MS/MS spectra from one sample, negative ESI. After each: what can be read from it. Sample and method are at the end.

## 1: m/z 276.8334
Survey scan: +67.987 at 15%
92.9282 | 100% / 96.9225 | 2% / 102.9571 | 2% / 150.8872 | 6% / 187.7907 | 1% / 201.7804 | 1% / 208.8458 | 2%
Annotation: Reads as inorganic or metal-containing ion. tR 6.8 min. Collision energy 37.

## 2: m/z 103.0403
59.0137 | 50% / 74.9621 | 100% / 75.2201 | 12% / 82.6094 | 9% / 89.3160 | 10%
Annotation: Ion formula C4H7O3-; adduct and structure open. Much of the strong signal is not assigned to this ion. The spectrum may be mixed. tR 6.8 min. Collision energy 37.

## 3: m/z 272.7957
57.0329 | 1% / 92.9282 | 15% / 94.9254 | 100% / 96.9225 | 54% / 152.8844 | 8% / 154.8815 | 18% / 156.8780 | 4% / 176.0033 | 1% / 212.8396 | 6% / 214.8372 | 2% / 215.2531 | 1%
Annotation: Reads as inorganic or metal-containing ion. tR 7.0 min. Collision energy 37.

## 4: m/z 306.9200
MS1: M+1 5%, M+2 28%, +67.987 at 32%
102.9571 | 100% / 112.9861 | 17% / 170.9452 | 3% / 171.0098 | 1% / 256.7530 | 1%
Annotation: Reads as inorganic or metal-containing ion. tR 7.0 min. Collision energy 37.

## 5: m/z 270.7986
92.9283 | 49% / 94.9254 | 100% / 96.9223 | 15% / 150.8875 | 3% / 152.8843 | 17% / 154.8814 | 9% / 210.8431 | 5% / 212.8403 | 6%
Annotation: Reads as inorganic or metal-containing ion. tR 6.9 min. Collision energy 37.

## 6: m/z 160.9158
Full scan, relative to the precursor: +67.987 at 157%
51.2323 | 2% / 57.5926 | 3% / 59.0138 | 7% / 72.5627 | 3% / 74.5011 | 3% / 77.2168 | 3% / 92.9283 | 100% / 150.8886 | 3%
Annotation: Reads as inorganic or metal-containing ion. This scan alone may not settle the call. tR 6.8 min. Collision energy 37.

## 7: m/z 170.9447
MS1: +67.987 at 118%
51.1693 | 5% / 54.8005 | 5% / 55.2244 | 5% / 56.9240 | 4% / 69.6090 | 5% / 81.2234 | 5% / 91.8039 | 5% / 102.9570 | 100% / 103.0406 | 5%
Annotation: Reads as salt cluster ion (C2H2O4ClNa2-). tR 6.8 min. Collision energy 37.

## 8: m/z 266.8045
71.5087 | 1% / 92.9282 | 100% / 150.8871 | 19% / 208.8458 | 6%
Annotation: Reads as salt cluster ion (Cl5Na4-). tR 6.9 min. Collision energy 37.

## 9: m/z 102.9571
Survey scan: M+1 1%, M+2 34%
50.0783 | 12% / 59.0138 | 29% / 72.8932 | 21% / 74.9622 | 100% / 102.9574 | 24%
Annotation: Reads as inorganic or metal-containing ion. tR 6.9 min. Collision energy 37.

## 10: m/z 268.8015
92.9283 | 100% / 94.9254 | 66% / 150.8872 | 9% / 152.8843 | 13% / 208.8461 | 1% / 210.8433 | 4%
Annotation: Reads as inorganic or metal-containing ion. tR 6.9 min. Collision energy 37.

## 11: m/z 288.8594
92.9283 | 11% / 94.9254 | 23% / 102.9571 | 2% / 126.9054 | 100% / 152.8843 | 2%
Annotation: Reads as inorganic or metal-containing ion. The spectrum may be mixed. tR 6.9 min. Collision energy 37.

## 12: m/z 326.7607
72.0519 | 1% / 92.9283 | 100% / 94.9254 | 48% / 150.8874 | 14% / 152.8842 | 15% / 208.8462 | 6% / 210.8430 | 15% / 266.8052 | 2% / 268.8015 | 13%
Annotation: Reads as inorganic or metal-containing ion. tR 7.0 min. Collision energy 37.

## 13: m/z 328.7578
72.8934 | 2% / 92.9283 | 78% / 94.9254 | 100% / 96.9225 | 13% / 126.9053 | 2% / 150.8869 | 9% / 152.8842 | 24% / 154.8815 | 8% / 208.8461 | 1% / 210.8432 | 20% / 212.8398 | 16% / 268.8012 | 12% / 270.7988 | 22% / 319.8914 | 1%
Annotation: Reads as inorganic or metal-containing ion. tR 7.0 min. Collision energy 37.

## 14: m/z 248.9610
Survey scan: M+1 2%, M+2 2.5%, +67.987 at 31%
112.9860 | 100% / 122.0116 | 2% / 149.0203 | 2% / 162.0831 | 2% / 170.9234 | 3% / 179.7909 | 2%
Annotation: Reads as inorganic or metal-containing ion. tR 6.8 min. Collision energy 37.

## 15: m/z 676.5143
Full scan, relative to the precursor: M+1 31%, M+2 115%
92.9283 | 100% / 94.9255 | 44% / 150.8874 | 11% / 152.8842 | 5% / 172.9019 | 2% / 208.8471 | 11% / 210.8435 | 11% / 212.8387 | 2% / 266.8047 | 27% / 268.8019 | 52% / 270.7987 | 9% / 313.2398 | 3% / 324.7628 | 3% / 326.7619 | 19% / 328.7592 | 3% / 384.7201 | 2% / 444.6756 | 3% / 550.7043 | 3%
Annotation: Reads as inorganic or metal-containing ion. tR 6.8 min. Collision energy 37.

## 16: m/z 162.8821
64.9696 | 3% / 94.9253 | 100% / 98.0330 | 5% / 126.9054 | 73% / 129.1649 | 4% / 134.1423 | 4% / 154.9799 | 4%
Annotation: Reads as inorganic or metal-containing ion. tR 6.8 min. Collision energy 37.

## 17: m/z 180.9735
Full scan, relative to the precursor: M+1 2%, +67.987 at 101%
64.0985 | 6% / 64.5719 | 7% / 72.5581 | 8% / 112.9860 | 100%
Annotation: [M-H+HCOONa]- of C2HF3O2, probably Trifluoroacetic acid, O=C(O)C(F)(F)F. This ion alone may not settle the call. tR 6.8 min. Collision energy 37.
Peak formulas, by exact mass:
112.9860 C2F3O2-

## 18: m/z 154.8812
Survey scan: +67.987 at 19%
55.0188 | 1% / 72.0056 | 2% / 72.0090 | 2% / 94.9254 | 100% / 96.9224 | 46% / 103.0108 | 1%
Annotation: Reads as inorganic or metal-containing ion. tR 7.0 min. Collision energy 37.

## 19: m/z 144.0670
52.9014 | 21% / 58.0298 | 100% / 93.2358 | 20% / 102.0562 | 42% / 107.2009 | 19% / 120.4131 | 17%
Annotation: Likely formula C6H11NO3 ([M-H]-, ion C6H10NO3-). tR 6.9 min. Collision energy 37.
Peak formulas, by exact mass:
58.0298 C2H4NO-
102.0562 C4H8NO2-
Structure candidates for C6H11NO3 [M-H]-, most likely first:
2-acetamidobutanoic acid, CCC(NC(C)=O)C(=O)O 0.30
4-acetamidobutanoate, CC(=O)NCCCC(=O)O 0.23
not listed 0.47

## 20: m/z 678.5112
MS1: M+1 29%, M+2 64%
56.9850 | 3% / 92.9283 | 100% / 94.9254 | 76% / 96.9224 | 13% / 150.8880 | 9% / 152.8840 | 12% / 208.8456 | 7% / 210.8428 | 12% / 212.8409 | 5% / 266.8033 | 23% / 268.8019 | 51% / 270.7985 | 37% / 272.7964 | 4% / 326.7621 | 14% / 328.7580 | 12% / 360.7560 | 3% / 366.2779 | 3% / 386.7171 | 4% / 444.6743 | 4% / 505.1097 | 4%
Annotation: Reads as inorganic or metal-containing ion. tR 6.8 min. Collision energy 37.

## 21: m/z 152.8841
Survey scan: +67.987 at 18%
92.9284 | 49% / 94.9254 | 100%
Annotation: Reads as inorganic or metal-containing ion. tR 6.9 min. Collision energy 37.

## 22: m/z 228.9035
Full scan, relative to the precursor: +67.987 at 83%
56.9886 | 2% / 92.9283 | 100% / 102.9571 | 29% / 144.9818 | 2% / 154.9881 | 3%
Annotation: Reads as inorganic or metal-containing ion. tR 6.8 min. Collision energy 37.

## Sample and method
Organism or sample type: Mus musculus
Mass spectrometer: Thermo Q Exactive Plus Orbitrap
Genotype: wild type
Time: 60 min after glutamine
Material: primary hepatocytes
Treatment: 5 mM glutamine resupply after glutamine-free medium
Sample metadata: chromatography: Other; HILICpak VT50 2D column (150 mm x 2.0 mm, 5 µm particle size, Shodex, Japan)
Title: GLS2KO vs WT mouse hepatocytes
